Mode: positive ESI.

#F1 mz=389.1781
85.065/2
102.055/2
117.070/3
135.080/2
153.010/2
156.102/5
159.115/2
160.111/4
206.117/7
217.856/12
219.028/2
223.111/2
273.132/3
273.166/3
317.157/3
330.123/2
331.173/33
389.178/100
Best ion formula, uncertain: C16H30NaO9+. This scan alone may not settle the call. Confidence 0.81. Retention 285 s.
Structure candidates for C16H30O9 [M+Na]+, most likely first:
COC1C(COCC(C)C)OC(OCC(=O)O)C(OCCO)C1OC 19%
other 81%
Peak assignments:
85.065: C5H9O+
117.070: C9H9+
135.080: C9H11O+
273.132: C11H22NaO6+
317.157: C13H26NaO7+
331.173: C14H28NaO7+
389.178: C16H30NaO9+ precursor

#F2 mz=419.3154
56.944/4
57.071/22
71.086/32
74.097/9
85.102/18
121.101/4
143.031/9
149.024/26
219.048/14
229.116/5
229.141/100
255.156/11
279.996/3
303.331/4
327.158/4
Best ion formula, uncertain: C26H43O4+. Much of the strong signal is not assigned to this ion. Retention 318 s.

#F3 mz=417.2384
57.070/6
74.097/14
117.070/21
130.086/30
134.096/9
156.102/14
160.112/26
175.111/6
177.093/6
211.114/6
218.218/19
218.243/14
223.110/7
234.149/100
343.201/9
Tentatively ramipril, CCOC(=O)C(CCc1ccccc1)NC(C)C(=O)N1C(C(=O)O)CC2CCCC21 or a related isomer (C23H32N2O5, [M+H]+). Class: Carboxylic acids and derivatives. Confidence 0.62. Retention 325 s.
Structure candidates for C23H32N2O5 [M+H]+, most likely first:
ramipril, CCOC(=O)C(CCc1ccccc1)NC(C)C(=O)N1C(C(=O)O)CC2CCCC21 62%
Zabicipril, CCOC(=O)C(CCc1ccccc1)NC(C)C(=O)N1C2CCC(CC2)C1C(=O)O 22%
other 16%
Peak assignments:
57.070: C4H9+
74.097: C4H12N+
117.070: C9H9+
130.086: C6H12NO2+
134.096: C9H12N+
156.102: C8H14NO2+
160.112: C11H14N+
175.111: C12H15O+
234.149: C14H20NO2+
343.201: C20H27N2O3+

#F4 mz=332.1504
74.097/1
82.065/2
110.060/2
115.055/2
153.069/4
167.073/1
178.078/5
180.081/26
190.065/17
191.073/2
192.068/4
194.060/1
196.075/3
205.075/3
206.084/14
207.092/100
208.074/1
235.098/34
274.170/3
Best ion formula, uncertain: C19H18N5O+. Confidence 0.51. Retention 317 s.
Peak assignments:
153.069: C12H9+
180.081: C13H10N+
190.065: C14H8N+
206.084: C14H10N2+•
207.092: C14H11N2+
235.098: C14H11N4+

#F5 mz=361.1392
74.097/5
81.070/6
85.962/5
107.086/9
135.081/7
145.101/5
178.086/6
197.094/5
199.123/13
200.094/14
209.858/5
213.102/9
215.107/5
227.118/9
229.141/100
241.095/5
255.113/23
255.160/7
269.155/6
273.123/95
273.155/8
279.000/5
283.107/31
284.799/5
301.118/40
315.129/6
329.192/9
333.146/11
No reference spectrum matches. No confident formula. Neutral losses: C2H4O2 to 301.118. Small ions: 145.101 C11H13+, 135.081 C9H11O+, 107.086 C8H11+, 81.070 C6H9+. Retention 293 s.

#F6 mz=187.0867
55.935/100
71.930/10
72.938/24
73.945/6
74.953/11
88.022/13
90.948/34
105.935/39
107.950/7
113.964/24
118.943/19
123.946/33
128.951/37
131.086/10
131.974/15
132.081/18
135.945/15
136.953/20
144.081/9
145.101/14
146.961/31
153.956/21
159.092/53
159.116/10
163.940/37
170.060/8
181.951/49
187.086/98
Best ion formula, uncertain: C11H11N2O+. The call may need more than this one scan. Much of the strong signal is not assigned to this ion. Retention 335 s.

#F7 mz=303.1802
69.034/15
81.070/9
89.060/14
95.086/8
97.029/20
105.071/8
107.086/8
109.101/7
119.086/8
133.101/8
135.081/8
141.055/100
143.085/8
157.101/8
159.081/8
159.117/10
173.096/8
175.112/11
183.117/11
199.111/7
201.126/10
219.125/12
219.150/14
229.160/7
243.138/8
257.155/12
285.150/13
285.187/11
Best ion formula, uncertain: C15H27O6+. Confidence 0.80. Retention 335 s.
Peak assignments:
69.034: C4H5O+
81.070: C6H9+
89.060: C4H9O2+
95.086: C7H11+
97.029: C5H5O2+
105.071: C8H9+
107.086: C8H11+
109.101: C8H13+
119.086: C9H11+
133.101: C10H13+
135.081: C9H11O+
141.055: C7H9O3+
143.085: C11H11+
157.101: C12H13+
159.081: C11H11O+
159.117: C12H15+
173.096: C12H13O+
175.112: C12H15O+
183.117: C14H15+
199.111: C14H15O+

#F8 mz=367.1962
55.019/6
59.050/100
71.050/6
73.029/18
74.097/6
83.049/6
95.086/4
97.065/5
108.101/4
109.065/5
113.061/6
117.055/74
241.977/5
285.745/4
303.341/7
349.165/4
Ion C16H31O9+, likely [M+H]+ of C16H30O9; structure open. Confidence 0.76. Retention 290 s.
Peak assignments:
55.019: C3H3O+
59.050: C3H7O+
71.050: C4H7O+
73.029: C3H5O2+
83.049: C5H7O+
95.086: C7H11+
97.065: C6H9O+
109.065: C7H9O+
113.061: C6H9O2+
117.055: C5H9O3+

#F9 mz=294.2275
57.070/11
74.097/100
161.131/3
Best ion formula, uncertain: C14H32NO5+. Confidence 0.59. Retention 285 s.
Peak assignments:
57.070: C4H9+
74.097: C4H12N+

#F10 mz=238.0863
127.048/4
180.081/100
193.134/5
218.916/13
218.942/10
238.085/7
Ion C15H12NO2+, likely [M+H]+ of C15H11NO2; structure open. Confidence 0.80. Retention 322 s.
Peak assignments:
180.081: C13H10N+
238.085: C15H12NO2+ precursor

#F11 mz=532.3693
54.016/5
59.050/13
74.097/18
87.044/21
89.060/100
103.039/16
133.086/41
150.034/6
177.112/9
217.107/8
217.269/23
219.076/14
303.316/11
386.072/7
Ion C24H54NO11+, likely [M+NH4]+ of C24H50O11; structure open. Class: Organooxygen compounds. Confidence 0.89. Retention 306 s.
Structure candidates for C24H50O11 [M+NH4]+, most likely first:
CC(CO)OCC(C)OCC(C)OCC(C)OCCOCCOCCOCCOCCOCCO (in silico) 8%
CCCCOCCOCCOCCOCCOCCOCCOCCOCCOCCOCCO 8%
CCC(C)OCCOCCOCCOCCOCCOCCOCCOCCOCCOCCO 4%
other 80%
Peak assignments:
59.050: C3H7O+
87.044: C4H7O2+
89.060: C4H9O2+
103.039: C4H7O3+
133.086: C6H13O3+
177.112: C8H17O4+
217.107: C10H17O5+

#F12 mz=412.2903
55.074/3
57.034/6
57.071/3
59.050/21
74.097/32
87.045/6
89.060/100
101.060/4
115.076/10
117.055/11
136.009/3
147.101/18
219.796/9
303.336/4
Best ion formula, uncertain: C19H42NO8+. Confidence 0.51. Retention 311 s.
Peak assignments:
57.034: C3H5O+
59.050: C3H7O+
87.045: C4H7O2+
89.060: C4H9O2+
115.076: C6H11O2+
117.055: C5H9O3+
147.101: C7H15O3+

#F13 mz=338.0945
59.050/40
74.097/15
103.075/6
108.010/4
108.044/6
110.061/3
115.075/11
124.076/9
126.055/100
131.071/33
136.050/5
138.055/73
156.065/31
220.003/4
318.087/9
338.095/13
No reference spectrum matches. No confident formula. Small ions: 156.065 C7H10NO3+, 138.055 C7H8NO2+, 131.071 C6H11O3+, 126.055 C6H8NO2+, 124.076 C7H10NO+, 115.075 C6H11O2+, 108.044 C6H6NO+, 103.075 C5H11O2+, 74.097 C4H12N+. Retention 287 s.

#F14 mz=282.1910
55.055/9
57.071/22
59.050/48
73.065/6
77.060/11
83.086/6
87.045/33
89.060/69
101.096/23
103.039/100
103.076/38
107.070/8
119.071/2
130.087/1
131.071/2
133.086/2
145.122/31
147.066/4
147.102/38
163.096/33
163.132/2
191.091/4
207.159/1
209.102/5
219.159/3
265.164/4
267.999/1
Tentatively 2-[2-[2-(2-butoxyethoxy)ethoxy]ethoxy]acetic acid, CCCCOCCOCCOCCOCC(=O)O (C12H24O6, [M+NH4]+). Class: Carboxylic acids and derivatives. Confidence 0.50. Retention 304 s.
Structure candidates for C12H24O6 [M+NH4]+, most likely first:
2-[2-[2-(2-butoxyethoxy)ethoxy]ethoxy]acetic acid, CCCCOCCOCCOCCOCC(=O)O 50%
other 50%
Peak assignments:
55.055: C4H7+
57.071: C4H9+
59.050: C3H7O+
73.065: C4H9O+
77.060: C3H9O2+
83.086: C6H11+
87.045: C4H7O2+
89.060: C4H9O2+
101.096: C6H13O+
103.039: C4H7O3+
103.076: C5H11O2+
107.070: C4H11O3+
145.122: C8H17O2+
147.066: C6H11O4+
147.102: C7H15O3+
163.096: C7H15O4+
209.102: C8H17O6+

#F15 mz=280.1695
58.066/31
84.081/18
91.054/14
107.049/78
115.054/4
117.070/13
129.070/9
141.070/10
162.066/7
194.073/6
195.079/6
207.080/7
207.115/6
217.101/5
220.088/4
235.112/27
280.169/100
[M+H]+ of C19H21NO, probably Doxepin, CN(C)CCC=C1c2ccccc2COc2ccccc21. Class: Benzoxepines. Confidence 0.90. Retention 313 s.
Structure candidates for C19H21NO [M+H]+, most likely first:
Doxepin, CN(C)CCC=C1c2ccccc2COc2ccccc21 90%
other 10%
Peak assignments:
58.066: C3H8N+ dimethyliminium
84.081: C5H10N+
91.054: C7H7+ benzyl/tropylium
107.049: C7H7O+
115.054: C9H7+
117.070: C9H9+
129.070: C10H9+
141.070: C11H9+
207.080: C15H11O+ (piece *C=C1c2ccccc2COc2ccccc21)
217.101: C17H13+
235.112: C17H15O+
280.169: C19H22NO+ precursor

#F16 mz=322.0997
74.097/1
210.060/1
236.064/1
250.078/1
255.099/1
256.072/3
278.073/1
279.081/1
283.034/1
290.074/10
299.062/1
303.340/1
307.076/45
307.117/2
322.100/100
Ion C15H14F2N3O3+, likely [M+H]+ of C15H13F2N3O3; structure open. Confidence 0.90. Retention 326 s.
Peak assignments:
256.072: C13H10N3O3+
290.074: C14H10F2N3O2+
307.076: C14H11F2N3O3+•
322.100: C15H14F2N3O3+ precursor

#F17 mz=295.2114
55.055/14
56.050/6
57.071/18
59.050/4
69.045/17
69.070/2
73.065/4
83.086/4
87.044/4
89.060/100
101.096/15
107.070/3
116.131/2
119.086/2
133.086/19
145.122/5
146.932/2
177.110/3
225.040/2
Tentatively 2-[2-[2-[2-(2-butoxyethoxy)ethoxy]ethoxy]ethoxy]ethanol, CCCCOCCOCCOCCOCCOCCO (C14H30O6, [M+H]+). Class: Organooxygen compounds. Confidence 0.66. Retention 304 s.
Structure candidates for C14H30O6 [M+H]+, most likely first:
2-[2-[2-[2-(2-butoxyethoxy)ethoxy]ethoxy]ethoxy]ethanol, CCCCOCCOCCOCCOCCOCCO 66%
other 34%
Peak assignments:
55.055: C4H7+
57.071: C4H9+
89.060: C4H9O2+
101.096: C6H13O+
133.086: C6H13O3+
145.122: C8H17O2+

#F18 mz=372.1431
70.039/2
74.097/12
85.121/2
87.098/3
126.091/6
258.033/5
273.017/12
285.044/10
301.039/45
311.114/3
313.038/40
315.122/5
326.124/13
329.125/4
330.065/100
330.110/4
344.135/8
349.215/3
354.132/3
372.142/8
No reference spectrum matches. No confident formula. Small ions: 126.091 C7H12NO+, 74.097 C4H12N+. Retention 318 s.

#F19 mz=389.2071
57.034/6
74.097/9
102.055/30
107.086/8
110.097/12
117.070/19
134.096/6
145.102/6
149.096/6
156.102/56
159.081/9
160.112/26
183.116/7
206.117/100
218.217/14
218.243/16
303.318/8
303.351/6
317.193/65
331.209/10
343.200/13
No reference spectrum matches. No confident formula. Small ions: 160.112 C11H14N+, 156.102 C8H14NO2+, 149.096 C10H13O+, 134.096 C9H12N+, 117.070 C9H9+, 110.097 C7H12N+, 107.086 C8H11+, 102.055 C4H8NO2+, 74.097 C4H12N+, 57.034 C3H5O+. Retention 300 s.

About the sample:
Source given for the study: environmental samples
Mass spectrometer: Q Exactive HF
Preparation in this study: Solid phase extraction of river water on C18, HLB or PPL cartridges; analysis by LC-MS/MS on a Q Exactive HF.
Extract: C18 solid phase extraction
Material: river water dissolved organic matter
Study: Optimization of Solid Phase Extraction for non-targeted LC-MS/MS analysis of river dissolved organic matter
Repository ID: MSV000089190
